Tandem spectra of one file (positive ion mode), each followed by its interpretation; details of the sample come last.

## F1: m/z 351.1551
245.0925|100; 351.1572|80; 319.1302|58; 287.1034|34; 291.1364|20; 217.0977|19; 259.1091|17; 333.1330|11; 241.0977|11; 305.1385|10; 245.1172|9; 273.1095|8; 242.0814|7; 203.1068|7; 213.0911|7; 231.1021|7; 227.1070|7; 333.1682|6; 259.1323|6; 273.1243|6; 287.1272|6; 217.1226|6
C17H23N2O6+; most likely C17H22N2O6 as [M+H]+. No structure assigned. Eluted at 14.1 min.
Annotated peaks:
- m/z 203.1068 C13H15O2+
- m/z 213.0911 C14H13O2+
- m/z 217.0977 C12H13N2O2+
- m/z 217.1226 C14H17O2+
- m/z 227.1070 C15H15O2+
- m/z 231.1021 C14H15O3+
- m/z 241.0977 C14H13N2O2+
- m/z 242.0814 C14H12NO3+
- m/z 245.0925 C13H13N2O3+
- m/z 245.1172 C15H17O3+
- m/z 259.1323 C16H19O3+
- m/z 273.1243 C15H17N2O3+
- m/z 287.1034 C15H15N2O4+
- m/z 319.1302 C16H19N2O5+
- m/z 351.1572 precursor

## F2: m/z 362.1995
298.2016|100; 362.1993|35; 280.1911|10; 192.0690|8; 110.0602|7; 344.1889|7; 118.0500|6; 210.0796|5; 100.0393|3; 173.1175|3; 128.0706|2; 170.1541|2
Tentative formulas, best first: C17H32NO5S+ (92% of fragment height). The first would be C17H31NO5S as [M+H]+. Under C17H32NO5S+: assigned ions: 344.1889 C17H30NO4S+, 298.2016 C16H28NO4+, 280.1911 C16H26NO3+, 210.0796 C7H16NO4S+, 192.0690 C7H14NO3S+, 118.0500 C4H8NO3+, 110.0602 C6H8NO+. Eluted at 14.2 min.

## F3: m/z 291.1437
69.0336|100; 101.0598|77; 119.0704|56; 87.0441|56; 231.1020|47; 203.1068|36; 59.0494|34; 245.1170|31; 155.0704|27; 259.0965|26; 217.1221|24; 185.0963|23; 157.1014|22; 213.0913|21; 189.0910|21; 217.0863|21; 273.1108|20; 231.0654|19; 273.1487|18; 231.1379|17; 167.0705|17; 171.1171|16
Tentative formulas, best first: C13H23O7+ (57% of fragment height). By mass alone: 155.0704 C8H11O3+, 119.0704 C5H11O3+, 101.0598 C5H9O2+, 87.0441 C4H7O2+, 69.0336 C4H5O+, 59.0494 C3H7O+. Eluted at 14.4 min.

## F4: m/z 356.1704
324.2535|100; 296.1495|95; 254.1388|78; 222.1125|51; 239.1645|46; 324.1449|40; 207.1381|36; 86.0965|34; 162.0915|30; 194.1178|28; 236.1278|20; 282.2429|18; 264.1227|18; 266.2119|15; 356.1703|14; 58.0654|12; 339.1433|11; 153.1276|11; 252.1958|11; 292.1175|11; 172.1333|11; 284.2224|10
C17H26NO7+; most likely C17H25NO7 as [M+H]+. No structure assigned. Eluted at 14.3 min.
Annotated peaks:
- m/z 58.0654 C3H8N+
- m/z 86.0965 C5H12N+
- m/z 153.1276 C10H17O+
- m/z 162.0915 C10H12NO+
- m/z 172.1333 C9H18NO2+
- m/z 194.1178 C11H16NO2+
- m/z 207.1381 C13H19O2+
- m/z 222.1125 C12H16NO3+
- m/z 236.1278 C13H18NO3+
- m/z 239.1645 C14H23O3+
- m/z 254.1388 C13H20NO4+
- m/z 264.1227 C14H18NO4+
- m/z 292.1175 C15H18NO5+
- m/z 296.1495 C15H22NO5+
- m/z 324.1449 C16H22NO6+
- m/z 339.1433 C17H23O7+
- m/z 356.1703 precursor

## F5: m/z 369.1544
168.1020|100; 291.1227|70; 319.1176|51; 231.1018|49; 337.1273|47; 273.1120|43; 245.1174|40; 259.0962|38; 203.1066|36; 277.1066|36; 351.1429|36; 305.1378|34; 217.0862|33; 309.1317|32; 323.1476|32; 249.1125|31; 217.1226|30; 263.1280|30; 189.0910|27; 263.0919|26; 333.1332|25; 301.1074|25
C18H25O8+; most likely C18H24O8 as [M+H]+. No structure assigned. Eluted at 14.3 min.
Annotated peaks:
- m/z 189.0910 C12H13O2+
- m/z 203.1066 C13H15O2+
- m/z 217.0862 C13H13O3+
- m/z 217.1226 C14H17O2+
- m/z 231.1018 C14H15O3+
- m/z 245.1174 C15H17O3+
- m/z 249.1125 C14H17O4+
- m/z 259.0962 C15H15O4+
- m/z 263.0919 C14H15O5+
- m/z 263.1280 C15H19O4+
- m/z 273.1120 C16H17O4+
- m/z 277.1066 C15H17O5+
- m/z 291.1227 C16H19O5+
- m/z 301.1074 C17H17O5+
- m/z 305.1378 C17H21O5+
- m/z 319.1176 C17H19O6+
- m/z 333.1332 C18H21O6+

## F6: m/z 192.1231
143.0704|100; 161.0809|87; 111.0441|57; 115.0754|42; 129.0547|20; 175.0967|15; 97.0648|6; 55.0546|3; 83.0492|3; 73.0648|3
[M+NH4]+ of C8H14O4, probably Dimethyl adipate, COC(=O)CCCCC(=O)OC. Eluted at 14.0 min.
Annotated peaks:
- m/z 97.0648 C6H9O+
- m/z 111.0441 C6H7O2+
- m/z 115.0754 C6H11O2+
- m/z 129.0547 C6H9O3+
- m/z 143.0704 C7H11O3+
- m/z 161.0809 C7H13O4+
- m/z 175.0967 C8H15O4+
Ranked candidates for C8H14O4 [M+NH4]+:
- Dimethyl adipate, COC(=O)CCCCC(=O)OC (0.78)
- not listed (0.22)

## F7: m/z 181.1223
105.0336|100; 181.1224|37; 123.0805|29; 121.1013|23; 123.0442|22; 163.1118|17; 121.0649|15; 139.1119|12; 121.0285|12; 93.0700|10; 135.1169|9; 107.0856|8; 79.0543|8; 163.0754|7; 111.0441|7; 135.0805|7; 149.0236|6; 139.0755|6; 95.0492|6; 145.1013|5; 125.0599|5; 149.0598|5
C11H17O2+; most likely C11H16O2 as [M+H]+. No structure assigned. Eluted at 14.2 min.
Annotated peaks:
- m/z 79.0543 C6H7+
- m/z 93.0700 C7H9+
- m/z 95.0492 C6H7O+
- m/z 107.0856 C8H11+
- m/z 111.0441 C6H7O2+
- m/z 121.0649 C8H9O+
- m/z 121.1013 C9H13+
- m/z 123.0442 C7H7O2+
- m/z 123.0805 C8H11O+
- m/z 125.0599 C7H9O2+
- m/z 135.0805 C9H11O+
- m/z 135.1169 C10H15+
- m/z 139.0755 C8H11O2+
- m/z 139.1119 C9H15O+
- m/z 145.1013 C11H13+
- m/z 163.1118 C11H15O+
- m/z 181.1224 precursor

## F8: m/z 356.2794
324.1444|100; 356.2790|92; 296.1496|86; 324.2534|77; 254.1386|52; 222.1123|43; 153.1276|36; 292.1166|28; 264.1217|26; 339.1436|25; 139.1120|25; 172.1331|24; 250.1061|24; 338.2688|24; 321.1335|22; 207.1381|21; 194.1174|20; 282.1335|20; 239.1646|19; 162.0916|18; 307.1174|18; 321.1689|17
Mass differences fit H2O to 338.2688, CH4O to 324.2534. By mass alone: 172.1331 C9H18NO2+, 153.1276 C10H17O+, 139.1120 C9H15O+. Eluted at 14.4 min.

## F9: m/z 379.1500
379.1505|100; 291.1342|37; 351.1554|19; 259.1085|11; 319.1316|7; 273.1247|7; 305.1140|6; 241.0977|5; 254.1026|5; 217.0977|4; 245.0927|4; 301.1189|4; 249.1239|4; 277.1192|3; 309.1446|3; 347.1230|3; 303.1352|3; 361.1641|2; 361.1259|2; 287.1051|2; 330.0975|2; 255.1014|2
Best ion formula, uncertain: C18H23N2O7+. Eluted at 13.9 min.
Annotated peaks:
- m/z 217.0977 C12H13N2O2+
- m/z 241.0977 C14H13N2O2+
- m/z 245.0927 C13H13N2O3+
- m/z 249.1239 C13H17N2O3+
- m/z 254.1026 C12H16NO5+
- m/z 255.1014 C16H15O3+
- m/z 259.1085 C14H15N2O3+
- m/z 277.1192 C14H17N2O4+
- m/z 291.1342 C15H19N2O4+
- m/z 301.1189 C16H17N2O4+
- m/z 303.1352 C16H19N2O4+
- m/z 305.1140 C15H17N2O5+
- m/z 309.1446 C15H21N2O5+
- m/z 330.0975 C17H16NO6+
- m/z 351.1554 C17H23N2O6+
- m/z 379.1505 precursor

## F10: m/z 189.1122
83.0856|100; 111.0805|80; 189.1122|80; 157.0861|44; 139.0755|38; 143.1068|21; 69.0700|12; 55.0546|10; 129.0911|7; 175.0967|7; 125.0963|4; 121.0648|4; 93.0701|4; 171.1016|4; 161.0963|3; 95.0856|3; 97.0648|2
[M+H]+ of C9H16O4; a weak lead is Suberic acid monomethyl ester, COC(=O)CCCCCCC(=O)O or something close to it. Eluted at 14.1 min.
Annotated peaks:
- m/z 55.0546 C4H7+
- m/z 69.0700 C5H9+
- m/z 83.0856 C6H11+
- m/z 111.0805 C7H11O+
- m/z 125.0963 C8H13O+
- m/z 129.0911 C7H13O2+
- m/z 139.0755 C8H11O2+
- m/z 143.1068 C8H15O2+
- m/z 157.0861 C8H13O3+
- m/z 175.0967 C8H15O4+
- m/z 189.1122 precursor
Ranked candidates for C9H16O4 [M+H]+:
- Suberic acid monomethyl ester, COC(=O)CCCCCCC(=O)O (0.35)
- Azelaic acid, O=C(O)CCCCCCCC(=O)O (0.10)
- not listed (0.55)

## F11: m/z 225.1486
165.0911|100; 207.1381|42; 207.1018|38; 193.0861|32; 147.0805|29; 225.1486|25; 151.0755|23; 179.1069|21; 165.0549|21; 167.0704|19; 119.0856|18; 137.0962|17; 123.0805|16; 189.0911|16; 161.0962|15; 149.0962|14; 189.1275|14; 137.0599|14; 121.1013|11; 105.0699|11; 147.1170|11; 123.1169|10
C13H21O3+; most likely C13H20O3 as [M+H]+. No structure assigned. Eluted at 13.9 min.
Annotated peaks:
- m/z 105.0699 C8H9+
- m/z 119.0856 C9H11+
- m/z 121.1013 C9H13+
- m/z 123.0805 C8H11O+
- m/z 123.1169 C9H15+
- m/z 137.0599 C8H9O2+
- m/z 137.0962 C9H13O+
- m/z 147.0805 C10H11O+
- m/z 147.1170 C11H15+
- m/z 149.0962 C10H13O+
- m/z 151.0755 C9H11O2+
- m/z 161.0962 C11H13O+
- m/z 165.0911 C10H13O2+
- m/z 167.0704 C9H11O3+
- m/z 179.1069 C11H15O2+
- m/z 189.1275 C13H17O+
- m/z 207.1381 C13H19O2+
- m/z 225.1486 precursor

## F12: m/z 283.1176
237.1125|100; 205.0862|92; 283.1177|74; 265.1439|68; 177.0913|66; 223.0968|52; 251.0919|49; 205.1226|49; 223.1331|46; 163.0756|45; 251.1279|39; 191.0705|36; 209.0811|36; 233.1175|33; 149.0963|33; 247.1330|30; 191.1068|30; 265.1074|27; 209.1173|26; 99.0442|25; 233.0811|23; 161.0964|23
C14H19O6+; most likely C14H18O6 as [M+H]+. No structure assigned. Eluted at 14.1 min.
Annotated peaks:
- m/z 99.0442 C5H7O2+
- m/z 149.0963 C10H13O+
- m/z 161.0964 C11H13O+
- m/z 163.0756 C10H11O2+
- m/z 177.0913 C11H13O2+
- m/z 191.0705 C11H11O3+
- m/z 191.1068 C12H15O2+
- m/z 205.0862 C12H13O3+
- m/z 205.1226 C13H17O2+
- m/z 209.0811 C11H13O4+
- m/z 209.1173 C12H17O3+
- m/z 223.0968 C12H15O4+
- m/z 233.0811 C13H13O4+
- m/z 237.1125 C13H17O4+
- m/z 251.0919 C13H15O5+
- m/z 265.1074 C14H17O5+
- m/z 283.1177 precursor

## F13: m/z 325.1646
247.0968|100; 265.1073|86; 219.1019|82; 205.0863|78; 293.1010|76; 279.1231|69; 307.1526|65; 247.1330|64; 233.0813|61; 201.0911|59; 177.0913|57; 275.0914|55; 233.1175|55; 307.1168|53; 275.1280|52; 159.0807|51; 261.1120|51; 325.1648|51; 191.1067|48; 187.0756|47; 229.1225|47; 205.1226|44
C17H25O6+; most likely C17H24O6 as [M+H]+. No structure assigned. Eluted at 13.9 min.
Annotated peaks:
- m/z 159.0807 C11H11O+
- m/z 177.0913 C11H13O2+
- m/z 191.1067 C12H15O2+
- m/z 205.0863 C12H13O3+
- m/z 205.1226 C13H17O2+
- m/z 219.1019 C13H15O3+
- m/z 229.1225 C15H17O2+
- m/z 233.1175 C14H17O3+
- m/z 247.0968 C14H15O4+
- m/z 247.1330 C15H19O3+
- m/z 261.1120 C15H17O4+
- m/z 265.1073 C14H17O5+
- m/z 275.1280 C16H19O4+
- m/z 279.1231 C15H19O5+
- m/z 325.1648 precursor

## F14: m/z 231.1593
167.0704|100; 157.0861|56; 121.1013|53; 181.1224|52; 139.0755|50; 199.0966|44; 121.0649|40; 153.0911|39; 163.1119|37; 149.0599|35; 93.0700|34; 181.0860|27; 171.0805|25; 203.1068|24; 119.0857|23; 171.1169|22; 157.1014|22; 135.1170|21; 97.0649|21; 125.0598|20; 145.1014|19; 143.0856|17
C12H23O4+; most likely C12H22O4 as [M+H]+. No structure assigned. Eluted at 14.0 min.
Annotated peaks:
- m/z 93.0700 C7H9+
- m/z 97.0649 C6H9O+
- m/z 119.0857 C9H11+
- m/z 121.0649 C8H9O+
- m/z 121.1013 C9H13+
- m/z 125.0598 C7H9O2+
- m/z 135.1170 C10H15+
- m/z 143.0856 C11H11+
- m/z 145.1014 C11H13+
- m/z 153.0911 C9H13O2+
- m/z 157.0861 C8H13O3+
- m/z 163.1119 C11H15O+
- m/z 181.1224 C11H17O2+

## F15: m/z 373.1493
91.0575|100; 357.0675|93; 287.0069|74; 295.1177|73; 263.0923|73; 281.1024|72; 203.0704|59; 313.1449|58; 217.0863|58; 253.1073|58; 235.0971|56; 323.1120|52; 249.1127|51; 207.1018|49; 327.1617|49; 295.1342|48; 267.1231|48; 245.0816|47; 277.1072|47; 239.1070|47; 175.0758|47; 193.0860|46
C17H25O9+; most likely C17H24O9 as [M+H]+. No structure assigned. Eluted at 14.3 min.
Annotated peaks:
- m/z 175.0758 C11H11O2+
- m/z 193.0860 C11H13O3+
- m/z 203.0704 C12H11O3+
- m/z 207.1018 C12H15O3+
- m/z 235.0971 C13H15O4+
- m/z 239.1070 C16H15O2+
- m/z 245.0816 C14H13O4+
- m/z 249.1127 C14H17O4+
- m/z 253.1073 C13H17O5+
- m/z 263.0923 C14H15O5+
- m/z 267.1231 C14H19O5+
- m/z 277.1072 C15H17O5+
- m/z 281.1024 C14H17O6+
- m/z 295.1177 C15H19O6+
- m/z 323.1120 C16H19O7+

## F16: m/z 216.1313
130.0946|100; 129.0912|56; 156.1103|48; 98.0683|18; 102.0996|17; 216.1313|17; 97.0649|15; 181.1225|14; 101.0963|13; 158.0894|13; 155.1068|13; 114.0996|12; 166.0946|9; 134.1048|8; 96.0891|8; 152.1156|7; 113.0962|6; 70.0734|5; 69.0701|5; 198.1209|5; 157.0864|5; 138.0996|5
The ion is C11H19O4+. What was isolated is the M+1 isotope of that ion. Eluted at 13.9 min.

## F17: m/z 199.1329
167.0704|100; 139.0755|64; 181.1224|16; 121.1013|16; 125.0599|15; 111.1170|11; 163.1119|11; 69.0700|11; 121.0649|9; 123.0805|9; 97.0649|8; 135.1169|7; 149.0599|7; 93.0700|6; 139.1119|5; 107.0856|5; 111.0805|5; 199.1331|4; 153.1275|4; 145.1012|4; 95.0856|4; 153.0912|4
C11H19O3+; most likely C11H18O3 as [M+H]+. No structure assigned. Eluted at 14.3 min.
Annotated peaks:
- m/z 69.0700 C5H9+
- m/z 93.0700 C7H9+
- m/z 97.0649 C6H9O+
- m/z 107.0856 C8H11+
- m/z 111.0805 C7H11O+
- m/z 111.1170 C8H15+
- m/z 121.0649 C8H9O+
- m/z 121.1013 C9H13+
- m/z 123.0805 C8H11O+
- m/z 125.0599 C7H9O2+
- m/z 135.1169 C10H15+
- m/z 139.0755 C8H11O2+
- m/z 139.1119 C9H15O+
- m/z 145.1012 C11H13+
- m/z 153.1275 C10H17O+
- m/z 163.1119 C11H15O+
- m/z 181.1224 C11H17O2+
- m/z 199.1331 precursor

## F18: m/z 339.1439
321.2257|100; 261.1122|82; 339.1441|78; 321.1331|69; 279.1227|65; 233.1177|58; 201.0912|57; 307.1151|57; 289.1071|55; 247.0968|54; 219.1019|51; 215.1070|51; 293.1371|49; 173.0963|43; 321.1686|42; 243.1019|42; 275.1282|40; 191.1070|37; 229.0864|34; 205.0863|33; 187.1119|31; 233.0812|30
C17H23O7+; most likely C17H22O7 as [M+H]+. No structure assigned. Eluted at 14.0 min.
Annotated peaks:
- m/z 173.0963 C12H13O+
- m/z 187.1119 C13H15O+
- m/z 191.1070 C12H15O2+
- m/z 201.0912 C13H13O2+
- m/z 205.0863 C12H13O3+
- m/z 215.1070 C14H15O2+
- m/z 219.1019 C13H15O3+
- m/z 229.0864 C14H13O3+
- m/z 233.0812 C13H13O4+
- m/z 233.1177 C14H17O3+
- m/z 243.1019 C15H15O3+
- m/z 247.0968 C14H15O4+
- m/z 261.1122 C15H17O4+
- m/z 275.1282 C16H19O4+
- m/z 279.1227 C15H19O5+
- m/z 289.1071 C16H17O5+
- m/z 321.1331 C17H21O6+
- m/z 339.1441 precursor

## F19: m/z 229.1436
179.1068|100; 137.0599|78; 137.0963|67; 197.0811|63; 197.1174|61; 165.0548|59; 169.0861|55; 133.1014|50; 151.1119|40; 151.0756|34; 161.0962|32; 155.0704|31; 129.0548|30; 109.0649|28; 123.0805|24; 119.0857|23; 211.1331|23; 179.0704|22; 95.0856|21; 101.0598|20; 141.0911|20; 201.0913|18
C12H21O4+; most likely C12H20O4 as [M+H]+. No structure assigned. A better scan would help confirm this. Eluted at 14.3 min.
Annotated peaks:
- m/z 95.0856 C7H11+
- m/z 101.0598 C5H9O2+
- m/z 109.0649 C7H9O+
- m/z 119.0857 C9H11+
- m/z 123.0805 C8H11O+
- m/z 129.0548 C6H9O3+
- m/z 133.1014 C10H13+
- m/z 137.0963 C9H13O+
- m/z 141.0911 C8H13O2+
- m/z 151.0756 C9H11O2+
- m/z 151.1119 C10H15O+
- m/z 155.0704 C8H11O3+
- m/z 161.0962 C11H13O+
- m/z 169.0861 C9H13O3+
- m/z 179.1068 C11H15O2+
- m/z 197.1174 C11H17O3+
- m/z 211.1331 C12H19O3+

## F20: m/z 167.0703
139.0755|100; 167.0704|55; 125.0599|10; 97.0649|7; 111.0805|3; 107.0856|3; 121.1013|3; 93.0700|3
The ion is C9H11O3+. A better scan would help confirm this. Eluted at 14.2 min.
Annotated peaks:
- m/z 97.0649 C6H9O+
- m/z 125.0599 C7H9O2+
- m/z 139.0755 C8H11O2+
- m/z 167.0704 precursor

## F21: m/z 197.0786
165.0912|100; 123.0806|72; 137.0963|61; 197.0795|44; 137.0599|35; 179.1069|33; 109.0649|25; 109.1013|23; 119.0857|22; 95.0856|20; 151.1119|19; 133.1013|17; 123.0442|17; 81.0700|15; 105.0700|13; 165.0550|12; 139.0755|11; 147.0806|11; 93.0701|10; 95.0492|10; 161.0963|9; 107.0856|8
The ion is C8H14NaO4+. Another ion of the same compound would help confirm this. Eluted at 14.0 min.

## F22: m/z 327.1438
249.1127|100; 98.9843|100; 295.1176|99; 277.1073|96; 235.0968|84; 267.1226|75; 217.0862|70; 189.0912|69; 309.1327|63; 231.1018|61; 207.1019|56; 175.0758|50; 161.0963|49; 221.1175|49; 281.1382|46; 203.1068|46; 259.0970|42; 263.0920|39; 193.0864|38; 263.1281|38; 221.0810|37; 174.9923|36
C16H23O7+; most likely C16H22O7 as [M+H]+. No structure assigned. Eluted at 14.3 min.
Annotated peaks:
- m/z 161.0963 C11H13O+
- m/z 175.0758 C11H11O2+
- m/z 189.0912 C12H13O2+
- m/z 193.0864 C11H13O3+
- m/z 203.1068 C13H15O2+
- m/z 207.1019 C12H15O3+
- m/z 217.0862 C13H13O3+
- m/z 221.0810 C12H13O4+
- m/z 221.1175 C13H17O3+
- m/z 231.1018 C14H15O3+
- m/z 235.0968 C13H15O4+
- m/z 249.1127 C14H17O4+
- m/z 259.0970 C15H15O4+
- m/z 263.0920 C14H15O5+
- m/z 263.1281 C15H19O4+
- m/z 267.1226 C14H19O5+
- m/z 277.1073 C15H17O5+
- m/z 281.1382 C15H21O5+
- m/z 295.1176 C15H19O6+
- m/z 309.1327 C16H21O6+

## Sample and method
Source given for the study: environmental samples
Material: algae extract 45% in marine DOM
Method: laboratory 24
Extract: PPL solid-phase extraction
Title: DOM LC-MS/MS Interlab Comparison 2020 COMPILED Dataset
